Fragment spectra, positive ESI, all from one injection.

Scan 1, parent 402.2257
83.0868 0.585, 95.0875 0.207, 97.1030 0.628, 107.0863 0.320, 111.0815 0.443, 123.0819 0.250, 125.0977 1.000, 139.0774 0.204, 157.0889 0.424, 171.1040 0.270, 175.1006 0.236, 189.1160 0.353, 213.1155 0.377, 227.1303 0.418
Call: By mass alone: 107.0863 C8H11+, 97.1030 C7H13+, 95.0875 C7H11+, 83.0868 C6H11+. Formula: undetermined. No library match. Observed at 4.5 min.

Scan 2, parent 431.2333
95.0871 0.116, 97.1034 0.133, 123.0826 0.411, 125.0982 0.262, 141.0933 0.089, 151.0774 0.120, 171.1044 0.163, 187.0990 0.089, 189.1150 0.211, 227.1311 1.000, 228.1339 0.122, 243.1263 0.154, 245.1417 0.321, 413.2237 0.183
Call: Mass differences fit H2O to 413.2237. By mass alone: 95.0871 C7H11+. Formula: undetermined. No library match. Observed at 4.6 min.

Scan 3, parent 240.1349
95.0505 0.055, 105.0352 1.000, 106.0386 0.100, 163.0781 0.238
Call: Formula candidates: C11H18N3O3+ 0.59. Top candidate: [M+H]+ of C11H17N3O3. If C11H18N3O3+: peaks explained: 105.0352 C7H5O+, 95.0505 C6H7O+. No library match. Observed at 4.6 min.

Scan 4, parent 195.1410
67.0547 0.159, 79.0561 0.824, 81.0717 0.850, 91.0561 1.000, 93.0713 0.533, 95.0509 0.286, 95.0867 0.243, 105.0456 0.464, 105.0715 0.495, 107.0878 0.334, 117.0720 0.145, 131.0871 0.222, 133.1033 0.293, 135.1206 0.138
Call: Mass differences fit C2H4O2 to 135.1206. By mass alone: 95.0867 C7H11+, 95.0509 C6H7O+, 93.0713 C7H9+, 81.0717 C6H9+, 79.0561 C6H7+. Formula: undetermined. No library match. Observed at 4.6 min.

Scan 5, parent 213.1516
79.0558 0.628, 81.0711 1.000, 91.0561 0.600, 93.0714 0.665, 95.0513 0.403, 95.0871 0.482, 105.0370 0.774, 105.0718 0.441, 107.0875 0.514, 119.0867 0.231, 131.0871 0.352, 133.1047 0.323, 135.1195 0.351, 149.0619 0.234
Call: By mass alone: 107.0875 C8H11+, 95.0871 C7H11+, 93.0714 C7H9+, 81.0711 C6H9+, 79.0558 C6H7+. Formula: undetermined. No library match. Observed at 4.6 min.

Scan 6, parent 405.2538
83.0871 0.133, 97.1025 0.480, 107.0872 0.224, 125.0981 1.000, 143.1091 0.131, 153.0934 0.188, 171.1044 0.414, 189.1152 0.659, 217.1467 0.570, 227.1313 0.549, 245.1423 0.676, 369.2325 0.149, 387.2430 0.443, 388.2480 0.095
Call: The ion is C20H37O8+. This scan alone may not settle the call. Some main peaks are unassigned, so the spectrum may be mixed. Observed at 4.7 min.

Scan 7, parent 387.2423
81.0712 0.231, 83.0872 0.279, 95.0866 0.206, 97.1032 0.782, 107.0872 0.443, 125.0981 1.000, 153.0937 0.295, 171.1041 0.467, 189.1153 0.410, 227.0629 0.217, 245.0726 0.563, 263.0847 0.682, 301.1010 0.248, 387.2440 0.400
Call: By mass alone: 125.0981 C8H13O+, 107.0872 C8H11+, 97.1032 C7H13+, 95.0866 C7H11+, 83.0872 C6H11+, 81.0712 C6H9+. Formula: undetermined. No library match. Observed at 4.7 min.

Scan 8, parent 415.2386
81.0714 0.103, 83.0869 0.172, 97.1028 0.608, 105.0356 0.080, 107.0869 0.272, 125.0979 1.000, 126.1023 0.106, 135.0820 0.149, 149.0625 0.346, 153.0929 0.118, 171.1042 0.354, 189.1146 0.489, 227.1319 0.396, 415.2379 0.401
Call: Tentative composition C21H35O8+. Observed at 4.7 min.
Fragment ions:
- 415.2379 C21H35O8+ (precursor)
- 189.1146 C9H17O4+
- 153.0929 C9H13O2+
- 135.0820 C9H11O+
- 125.0979 C8H13O+
- 107.0869 C8H11+
- 97.1028 C7H13+
- 83.0869 C6H11+
- 81.0714 C6H9+

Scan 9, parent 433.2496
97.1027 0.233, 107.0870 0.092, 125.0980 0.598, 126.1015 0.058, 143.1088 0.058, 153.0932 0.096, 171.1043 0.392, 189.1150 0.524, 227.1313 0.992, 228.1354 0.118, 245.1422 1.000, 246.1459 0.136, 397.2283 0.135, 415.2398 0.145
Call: Mass differences fit H2O to 415.2398, 2 H2O to 397.2283. By mass alone: 125.0980 C8H13O+, 107.0870 C8H11+, 97.1027 C7H13+. Formula candidates: C19H37N4O5S+ 0.09. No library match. Observed at 4.8 min.

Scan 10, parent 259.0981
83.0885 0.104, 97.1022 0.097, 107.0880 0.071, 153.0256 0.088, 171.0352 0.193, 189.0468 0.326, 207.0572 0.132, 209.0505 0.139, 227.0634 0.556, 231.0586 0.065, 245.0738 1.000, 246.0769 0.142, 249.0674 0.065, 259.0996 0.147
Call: Likely iron adduct ion: FeC9H24O3Na+. Observed at 4.8 min.

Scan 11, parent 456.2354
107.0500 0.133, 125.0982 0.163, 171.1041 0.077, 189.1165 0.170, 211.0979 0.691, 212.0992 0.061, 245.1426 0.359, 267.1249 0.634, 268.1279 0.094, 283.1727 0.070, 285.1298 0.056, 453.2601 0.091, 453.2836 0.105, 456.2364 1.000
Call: Formula: undetermined. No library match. Observed at 4.8 min.

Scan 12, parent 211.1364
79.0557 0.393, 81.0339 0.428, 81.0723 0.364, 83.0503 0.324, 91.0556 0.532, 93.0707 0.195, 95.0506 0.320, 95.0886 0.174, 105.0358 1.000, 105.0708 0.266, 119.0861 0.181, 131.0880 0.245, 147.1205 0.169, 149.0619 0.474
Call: Mass differences fit CH2O2 + H2O to 147.1205. By mass alone: 79.0557 C6H7+. Formula: undetermined. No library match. Observed at 4.9 min.

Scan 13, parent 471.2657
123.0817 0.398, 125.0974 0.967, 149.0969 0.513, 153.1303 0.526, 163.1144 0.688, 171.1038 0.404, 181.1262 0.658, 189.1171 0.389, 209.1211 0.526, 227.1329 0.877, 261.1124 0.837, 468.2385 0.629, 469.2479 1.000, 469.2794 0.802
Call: Formula: undetermined. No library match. Observed at 4.9 min.

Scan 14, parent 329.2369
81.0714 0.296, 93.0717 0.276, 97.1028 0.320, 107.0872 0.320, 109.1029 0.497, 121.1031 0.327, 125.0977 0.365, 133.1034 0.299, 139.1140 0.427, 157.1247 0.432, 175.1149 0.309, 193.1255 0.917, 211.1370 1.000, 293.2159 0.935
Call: Tentative composition C18H33O5+. This ion alone may not settle the call. Observed at 5.0 min.

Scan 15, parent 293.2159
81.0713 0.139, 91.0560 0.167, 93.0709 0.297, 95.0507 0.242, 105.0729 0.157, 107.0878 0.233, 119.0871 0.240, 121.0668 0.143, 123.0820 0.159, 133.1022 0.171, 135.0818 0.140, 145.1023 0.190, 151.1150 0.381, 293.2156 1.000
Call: By mass alone: 93.0709 C7H9+, 81.0713 C6H9+. Formula: undetermined. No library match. Observed at 5.0 min.

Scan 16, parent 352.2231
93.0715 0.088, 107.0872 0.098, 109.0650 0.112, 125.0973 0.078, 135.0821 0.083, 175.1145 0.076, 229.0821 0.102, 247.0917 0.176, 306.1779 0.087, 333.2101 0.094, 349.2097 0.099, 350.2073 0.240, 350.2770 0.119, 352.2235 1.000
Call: By mass alone: 107.0872 C8H11+, 93.0715 C7H9+. Formula: undetermined. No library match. Observed at 5.0 min.

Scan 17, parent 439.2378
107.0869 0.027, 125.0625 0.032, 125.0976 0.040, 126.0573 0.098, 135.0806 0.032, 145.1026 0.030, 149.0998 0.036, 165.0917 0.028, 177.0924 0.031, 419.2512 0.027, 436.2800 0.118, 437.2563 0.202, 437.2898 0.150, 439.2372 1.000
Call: By mass alone: 107.0869 C8H11+. Formula: undetermined. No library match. Observed at 5.0 min.

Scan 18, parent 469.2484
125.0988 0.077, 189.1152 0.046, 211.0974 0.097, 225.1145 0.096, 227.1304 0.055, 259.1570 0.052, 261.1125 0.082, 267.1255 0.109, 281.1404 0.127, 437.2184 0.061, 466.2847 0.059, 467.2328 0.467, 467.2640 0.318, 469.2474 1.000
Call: Mass differences fit CH4O to 437.2184. Formula: undetermined. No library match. Observed at 5.0 min.

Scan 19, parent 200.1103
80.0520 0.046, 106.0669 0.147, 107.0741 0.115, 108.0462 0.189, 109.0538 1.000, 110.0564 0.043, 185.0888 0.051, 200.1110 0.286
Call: Formula candidates: C10H18NOS+ 0.70. Top candidate: [M+H]+ of C10H17NOS. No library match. Observed at 5.1 min.

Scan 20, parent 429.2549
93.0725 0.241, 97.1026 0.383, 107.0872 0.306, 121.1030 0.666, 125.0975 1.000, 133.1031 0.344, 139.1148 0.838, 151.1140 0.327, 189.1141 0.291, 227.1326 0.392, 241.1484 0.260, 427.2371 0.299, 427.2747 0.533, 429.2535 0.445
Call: By mass alone: 121.1030 C9H13+, 107.0872 C8H11+, 97.1026 C7H13+. Formula: undetermined. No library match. Observed at 5.1 min.

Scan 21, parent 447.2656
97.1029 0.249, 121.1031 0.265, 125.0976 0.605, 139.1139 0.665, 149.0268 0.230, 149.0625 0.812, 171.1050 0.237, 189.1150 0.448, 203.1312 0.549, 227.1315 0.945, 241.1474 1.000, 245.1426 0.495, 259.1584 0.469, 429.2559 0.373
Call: Mass differences fit H2O to 429.2559. By mass alone: 121.1031 C9H13+, 97.1029 C7H13+. Formula candidates: C20H39N4O5S+ 0.08. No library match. Observed at 5.1 min.

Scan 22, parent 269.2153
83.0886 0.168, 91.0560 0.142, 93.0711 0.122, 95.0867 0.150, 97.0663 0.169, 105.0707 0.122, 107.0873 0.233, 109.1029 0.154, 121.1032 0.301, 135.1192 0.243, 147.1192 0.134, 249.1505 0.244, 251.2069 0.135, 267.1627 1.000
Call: Mass differences fit H2O to 251.2069. By mass alone: 121.1032 C9H13+, 109.1029 C8H13+, 107.0873 C8H11+, 95.0867 C7H11+, 93.0711 C7H9+. Formula: undetermined. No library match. Observed at 5.1 min.

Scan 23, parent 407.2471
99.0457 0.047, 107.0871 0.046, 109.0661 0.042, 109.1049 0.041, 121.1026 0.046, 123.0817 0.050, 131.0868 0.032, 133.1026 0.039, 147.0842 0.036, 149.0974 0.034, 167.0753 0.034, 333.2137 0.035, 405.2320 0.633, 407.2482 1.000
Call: By mass alone: 121.1026 C9H13+, 107.0871 C8H11+. Formula candidates: C21H35N4O2S+ 0.18. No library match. Observed at 5.1 min.

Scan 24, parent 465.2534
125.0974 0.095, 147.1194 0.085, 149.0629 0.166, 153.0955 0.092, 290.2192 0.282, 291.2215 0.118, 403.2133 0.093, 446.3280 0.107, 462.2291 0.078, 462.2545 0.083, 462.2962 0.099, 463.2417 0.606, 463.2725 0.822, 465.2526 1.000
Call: Formula: undetermined. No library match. Observed at 5.1 min.

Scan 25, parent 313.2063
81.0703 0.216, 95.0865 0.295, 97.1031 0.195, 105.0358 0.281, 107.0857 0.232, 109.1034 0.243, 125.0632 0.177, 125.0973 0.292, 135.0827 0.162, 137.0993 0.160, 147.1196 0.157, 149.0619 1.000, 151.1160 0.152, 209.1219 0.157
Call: By mass alone: 97.1031 C7H13+, 95.0865 C7H11+. Formula: undetermined. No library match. Observed at 5.2 min.

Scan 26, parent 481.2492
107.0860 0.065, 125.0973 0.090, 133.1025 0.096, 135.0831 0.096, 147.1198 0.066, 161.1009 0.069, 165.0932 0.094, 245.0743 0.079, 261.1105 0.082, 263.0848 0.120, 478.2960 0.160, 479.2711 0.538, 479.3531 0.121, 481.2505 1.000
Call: Formula: undetermined. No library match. Observed at 5.2 min.

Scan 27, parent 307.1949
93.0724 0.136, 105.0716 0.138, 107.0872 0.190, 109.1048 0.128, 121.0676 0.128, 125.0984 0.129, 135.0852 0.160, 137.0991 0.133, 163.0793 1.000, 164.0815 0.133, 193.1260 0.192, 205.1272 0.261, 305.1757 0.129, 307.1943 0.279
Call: By mass alone: 107.0872 C8H11+. Formula candidates: C15H31O4S+ 0.40. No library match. Observed at 5.3 min.

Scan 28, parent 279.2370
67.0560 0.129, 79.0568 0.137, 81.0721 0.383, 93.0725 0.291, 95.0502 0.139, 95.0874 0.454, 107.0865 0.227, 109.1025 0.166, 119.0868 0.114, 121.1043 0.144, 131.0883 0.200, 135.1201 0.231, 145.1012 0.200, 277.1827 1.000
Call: By mass alone: 95.0874 C7H11+, 67.0560 C5H7+. Formula: undetermined. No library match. Observed at 5.3 min.

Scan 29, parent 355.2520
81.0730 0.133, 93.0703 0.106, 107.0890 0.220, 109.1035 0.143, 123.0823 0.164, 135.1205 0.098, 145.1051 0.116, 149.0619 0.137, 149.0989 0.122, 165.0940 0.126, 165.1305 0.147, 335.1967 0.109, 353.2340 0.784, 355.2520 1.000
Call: Tentative composition C20H35O5+. This scan alone may not settle the call. Observed at 5.4 min.

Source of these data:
Sample origin: Homo sapiens
MS platform: impact
Sample: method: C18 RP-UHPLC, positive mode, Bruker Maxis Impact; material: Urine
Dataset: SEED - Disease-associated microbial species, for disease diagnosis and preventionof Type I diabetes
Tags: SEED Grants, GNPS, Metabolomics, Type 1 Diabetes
